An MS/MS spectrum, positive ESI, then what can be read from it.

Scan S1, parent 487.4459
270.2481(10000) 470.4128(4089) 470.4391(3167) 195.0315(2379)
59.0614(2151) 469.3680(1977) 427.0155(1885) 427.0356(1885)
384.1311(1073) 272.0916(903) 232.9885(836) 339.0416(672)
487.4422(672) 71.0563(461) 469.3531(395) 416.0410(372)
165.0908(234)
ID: Tentative composition C28H59N2O4+. Another ion of the same compound would help confirm this. Retention time: 283 s.

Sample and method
Sample origin: Homo sapiens
Study design: Plasma from patients with treatment-resistant depression undergoing electroconvulsive therapy was profiled by untargeted LC-MS. Samples were taken before the first ECT treatment and about 3 weeks later, before the tenth treatment, to look for biomarkers of treatment response.
Clinical group: treatment-resistant depression
Material: blood plasma
Treatment: electroconvulsive therapy
Time: baseline before first ECT
Method: QTOF positive mode
Title: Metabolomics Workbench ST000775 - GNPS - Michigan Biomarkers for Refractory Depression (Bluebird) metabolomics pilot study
Tags: Metabolomics Workbench, ST000775, MS analysis
Accession: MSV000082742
